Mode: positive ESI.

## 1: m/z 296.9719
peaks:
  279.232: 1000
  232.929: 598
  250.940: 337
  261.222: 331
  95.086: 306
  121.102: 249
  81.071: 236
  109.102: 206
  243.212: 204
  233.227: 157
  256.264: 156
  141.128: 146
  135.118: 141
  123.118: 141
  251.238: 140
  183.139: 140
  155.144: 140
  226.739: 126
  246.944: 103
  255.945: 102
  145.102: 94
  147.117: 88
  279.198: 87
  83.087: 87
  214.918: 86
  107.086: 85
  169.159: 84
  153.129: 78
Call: By mass alone: 95.086 C7H11+, 83.087 C6H11+, 81.071 C6H9+. The spectrum may be mixed. RT 14 s. CE 25.

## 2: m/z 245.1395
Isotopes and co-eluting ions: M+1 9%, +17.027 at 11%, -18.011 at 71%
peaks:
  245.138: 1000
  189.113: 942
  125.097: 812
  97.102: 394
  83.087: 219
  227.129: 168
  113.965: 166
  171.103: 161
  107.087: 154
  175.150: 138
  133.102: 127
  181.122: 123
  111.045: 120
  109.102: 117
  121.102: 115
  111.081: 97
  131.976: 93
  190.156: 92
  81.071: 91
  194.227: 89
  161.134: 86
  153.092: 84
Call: Precursor loses H2O to 227.129, C6H10O5 to 83.087. By mass alone: 171.103 C9H15O3+, 161.134 C12H17+, 125.097 C8H13O+, 121.102 C9H13+, 111.081 C7H11O+, 111.045 C6H7O2+, 109.102 C8H13+, 107.087 C8H11+, 97.102 C7H13+, 83.087 C6H11+, 81.071 C6H9+. RT 15 s. CE 25.

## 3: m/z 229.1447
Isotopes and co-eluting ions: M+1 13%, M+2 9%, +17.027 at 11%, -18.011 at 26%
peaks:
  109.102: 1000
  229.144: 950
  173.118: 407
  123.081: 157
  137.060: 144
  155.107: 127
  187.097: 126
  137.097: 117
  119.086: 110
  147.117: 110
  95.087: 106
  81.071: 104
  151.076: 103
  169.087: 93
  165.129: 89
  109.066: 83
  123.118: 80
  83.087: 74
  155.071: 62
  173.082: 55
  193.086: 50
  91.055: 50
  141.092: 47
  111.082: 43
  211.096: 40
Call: Precursor loses C3H6 to 187.097. By mass alone: 165.129 C11H17O+, 137.097 C9H13O+, 123.118 C9H15+, 123.081 C8H11O+, 109.102 C8H13+, 109.066 C7H9O+, 95.087 C7H11+, 83.087 C6H11+, 81.071 C6H9+. RT 20 s. CE 25.

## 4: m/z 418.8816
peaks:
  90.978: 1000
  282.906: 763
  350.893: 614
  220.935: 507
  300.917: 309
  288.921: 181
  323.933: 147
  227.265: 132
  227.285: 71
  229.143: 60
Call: Reads as inorganic or metal-containing ion. RT 14 s. CE 25.

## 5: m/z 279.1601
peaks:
  149.024: 1000  # C8H5O3+
  95.086: 120  # C7H11+
  81.071: 116  # C6H9+
  80.949: 116
  261.222: 82
  109.102: 74  # C8H13+
  121.102: 72  # C9H13+
  123.118: 49  # C9H15+
  107.087: 45  # C8H11+
  135.118: 45  # C10H15+
  243.212: 41
  93.071: 40  # C7H9+
Call: Ion C16H23O4+, likely [M+H]+ of C16H22O4; structure open. Class: Benzene and substituted derivatives. The spectrum may be mixed. RT 10 s. CE 25.
Candidates for C16H22O4 [M+H]+, with the chance of each: Dibutyl phthalate, CCCCOC(=O)c1ccccc1C(=O)OCCCC, p=0.30; Diisobutyl phthalate, CC(C)COC(=O)c1ccccc1C(=O)OCC(C)C, p=0.08; Dibutyl terephthalate, CCCCOC(=O)c1ccc(C(=O)OCCCC)cc1, p=0.06; di-sec-butyl phthalate, CCC(C)OC(=O)c1ccccc1C(=O)OC(C)CC, p=0.04; Octyl hydrogen phthalate, CCCCCCCCOC(=O)c1ccccc1C(=O)O, p=0.04; none of these, p=0.48

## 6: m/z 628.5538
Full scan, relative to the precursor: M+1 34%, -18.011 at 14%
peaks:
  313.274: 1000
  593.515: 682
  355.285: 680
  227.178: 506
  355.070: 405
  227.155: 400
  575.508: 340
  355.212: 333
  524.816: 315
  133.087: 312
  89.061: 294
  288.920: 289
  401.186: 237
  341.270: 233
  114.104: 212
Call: The ion is C37H74NO6+. This scan alone may not settle the call. RT 15 s. CE 25.

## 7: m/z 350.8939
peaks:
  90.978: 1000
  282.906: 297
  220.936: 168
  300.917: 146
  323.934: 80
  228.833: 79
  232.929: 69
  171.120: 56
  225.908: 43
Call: Reads as inorganic or metal-containing ion. RT 12 s. CE 25.

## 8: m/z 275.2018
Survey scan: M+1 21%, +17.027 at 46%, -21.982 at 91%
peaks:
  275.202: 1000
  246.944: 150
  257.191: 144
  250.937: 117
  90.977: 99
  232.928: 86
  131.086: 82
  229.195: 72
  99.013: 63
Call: Tentative composition C18H27O2+. RT 23 s. CE 25.

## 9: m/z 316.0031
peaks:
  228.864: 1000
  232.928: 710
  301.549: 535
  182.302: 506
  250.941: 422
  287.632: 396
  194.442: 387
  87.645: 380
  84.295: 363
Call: Reads as inorganic or metal-containing ion. The spectrum may be mixed. RT 15 s. CE 25.

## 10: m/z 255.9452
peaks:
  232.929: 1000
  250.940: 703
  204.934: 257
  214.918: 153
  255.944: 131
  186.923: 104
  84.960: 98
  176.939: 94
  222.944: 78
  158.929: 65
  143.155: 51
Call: Reads as inorganic or metal-containing ion. The spectrum may be mixed. RT 14 s. CE 25.

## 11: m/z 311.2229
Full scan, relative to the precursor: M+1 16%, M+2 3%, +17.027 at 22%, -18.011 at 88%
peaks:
  293.212: 1000
  275.202: 992  # C18H27O2+ (loss of 2 H2O)
  164.922: 412
  95.087: 412  # C7H11+
  311.223: 367  # precursor
  279.233: 357
  247.207: 322  # C17H27O+ (loss of CH2O2 + H2O)
  81.071: 312  # C6H9+
  121.102: 307  # C9H13+
  109.102: 297  # C8H13+
  123.118: 223  # C9H15+
  265.217: 212
  135.118: 203  # C10H15+
  125.097: 194  # C8H13O+
  135.082: 182  # C9H11O+
  131.086: 162  # C10H11+
  229.196: 162  # C17H25+ (loss of CH6O4)
  111.081: 160  # C7H11O+
  107.086: 156  # C8H11+
  149.097: 145  # C10H13O+
  141.128: 136  # C9H17O+
  123.082: 133  # C8H11O+
  93.071: 130  # C7H9+
  137.097: 128  # C9H13O+
  151.076: 124  # C9H11O2+
  133.102: 122  # C10H13+
  83.087: 120  # C6H11+
  153.129: 120  # C10H17O+
Call: The ion is C18H31O4+. RT 12 s. CE 25.

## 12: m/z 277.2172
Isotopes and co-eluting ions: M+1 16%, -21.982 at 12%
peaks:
  277.217: 1000  # precursor
  231.212: 343
  133.102: 230  # C10H13+
  259.207: 188
  119.086: 183  # C9H11+
  249.223: 179  # C17H29O+ (loss of CO)
  241.196: 122  # C18H25+ (loss of 2 H2O)
  95.087: 106  # C7H11+
  165.092: 102  # C10H13O2+
  135.117: 97  # C10H15+
  81.071: 91  # C6H9+
  147.117: 90  # C11H15+
  175.149: 86  # C13H19+
  179.108: 81  # C11H15O2+ (loss of C7H14)
  121.102: 72  # C9H13+
  109.102: 71  # C8H13+
  93.071: 70  # C7H9+
  107.086: 64  # C8H11+
  179.144: 57  # C12H19O+ (loss of C6H10O)
  149.133: 54  # C11H17+
  161.133: 53  # C12H17+
  137.096: 51  # C9H13O+
  147.081: 51  # C10H11O+
  248.940: 50
  163.148: 47
  151.112: 47
  161.097: 44  # C11H13O+
  105.070: 42  # C8H9+
Call: The ion is C18H29O2+. RT 11 s. CE 25.

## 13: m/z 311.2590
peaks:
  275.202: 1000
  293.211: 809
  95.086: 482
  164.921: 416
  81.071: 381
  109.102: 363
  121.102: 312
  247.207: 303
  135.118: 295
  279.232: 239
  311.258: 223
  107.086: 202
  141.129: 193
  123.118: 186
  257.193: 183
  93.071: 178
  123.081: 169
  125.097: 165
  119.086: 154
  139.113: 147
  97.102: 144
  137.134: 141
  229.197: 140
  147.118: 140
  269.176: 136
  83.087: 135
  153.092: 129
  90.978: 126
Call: By mass alone: 141.129 C9H17O+, 139.113 C9H15O+, 137.134 C10H17+, 135.118 C10H15+, 123.118 C9H15+, 123.081 C8H11O+, 121.102 C9H13+, 109.102 C8H13+, 107.086 C8H11+, 97.102 C7H13+, 95.086 C7H11+, 93.071 C7H9+, 83.087 C6H11+, 81.071 C6H9+. The spectrum may be mixed. RT 10 s. CE 25.

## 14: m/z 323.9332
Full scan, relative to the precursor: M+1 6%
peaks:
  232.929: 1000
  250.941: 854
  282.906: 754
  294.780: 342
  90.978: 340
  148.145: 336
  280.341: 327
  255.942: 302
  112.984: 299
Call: Reads as inorganic or metal-containing ion. RT 20 s. CE 25.

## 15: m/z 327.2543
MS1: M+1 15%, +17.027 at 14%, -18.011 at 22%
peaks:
  327.254: 1000  # precursor
  98.985: 496
  95.086: 325  # C7H11+
  109.102: 254  # C8H13+
  271.228: 238  # C16H31O3+ (loss of C3H4O)
  81.071: 234  # C6H9+
  97.102: 193  # C7H13+
  123.117: 192  # C9H15+
  83.086: 175  # C6H11+
  217.196: 163  # C16H25+
  225.222: 139  # C15H29O+
  127.113: 129  # C8H15O+
  111.118: 125  # C8H15+
  295.229: 123  # C18H31O3+ (loss of CH4O)
  174.993: 120
  235.207: 116  # C16H27O+ (loss of C3H8O3)
  137.133: 105  # C10H17+
  291.197: 98
  135.117: 96  # C10H15+
  121.102: 91  # C9H13+
  147.118: 91  # C11H15+
  99.082: 90  # C6H11O+
  249.186: 88
  161.134: 88  # C12H17+
  253.218: 85  # C16H29O2+ (loss of C3H6O2)
  207.211: 80
  277.217: 78
  285.208: 78  # C16H29O4+ (loss of C3H6)
Call: The ion is C19H35O4+. This scan alone may not settle the call. RT 11 s. CE 25.

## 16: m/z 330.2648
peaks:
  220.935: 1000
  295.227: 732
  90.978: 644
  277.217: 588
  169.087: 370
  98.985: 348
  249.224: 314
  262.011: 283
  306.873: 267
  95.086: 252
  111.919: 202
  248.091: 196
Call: The ion is C18H36NO4+. This scan alone may not settle the call. The spectrum may be mixed. RT 15 s. CE 25.

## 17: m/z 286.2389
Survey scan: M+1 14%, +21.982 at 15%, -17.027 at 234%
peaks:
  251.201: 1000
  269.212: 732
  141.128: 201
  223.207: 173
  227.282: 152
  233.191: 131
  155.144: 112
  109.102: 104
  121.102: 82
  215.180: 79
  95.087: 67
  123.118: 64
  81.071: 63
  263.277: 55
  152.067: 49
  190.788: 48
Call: Ion C16H32NO3+, likely [M+NH4]+ of C16H28O3; structure open. RT 21 s. CE 25.

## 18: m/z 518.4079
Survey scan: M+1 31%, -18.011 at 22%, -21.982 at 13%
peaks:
  483.370: 1000  # C28H51O6+ (loss of H2O + NH3)
  313.275: 776  # C19H37O3+
  227.128: 583
  245.140: 382  # C12H21O5+
  189.113: 229  # C9H17O4+
  341.270: 195
  125.097: 166  # C8H13O+
  97.102: 110  # C7H13+
  342.210: 95
Call: Tentative composition C28H56NO7+. RT 14 s. CE 25.

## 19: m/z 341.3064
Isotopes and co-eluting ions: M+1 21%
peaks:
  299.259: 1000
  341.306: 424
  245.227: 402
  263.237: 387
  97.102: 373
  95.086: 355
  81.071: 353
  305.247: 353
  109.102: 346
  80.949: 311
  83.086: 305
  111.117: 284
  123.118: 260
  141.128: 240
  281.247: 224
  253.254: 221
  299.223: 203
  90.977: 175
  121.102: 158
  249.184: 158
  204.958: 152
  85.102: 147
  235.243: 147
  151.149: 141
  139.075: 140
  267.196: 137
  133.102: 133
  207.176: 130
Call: Tentative composition C21H41O3+. RT 13 s. CE 25.

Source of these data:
Sample origin: Mus musculus
Mass spectrometer: Thermo Q Exactive Plus Orbitrap
This injection: method: positive mode, reversed phase C18; genotype: LBP overexpression knock-in (LBP KI/KI); time: 16 weeks; material: liver; treatment: normal diet; chromatography: Reversed phase; ACQUITY UPLC CSH C18 (100 x 2.1mm,1.7um)
Project: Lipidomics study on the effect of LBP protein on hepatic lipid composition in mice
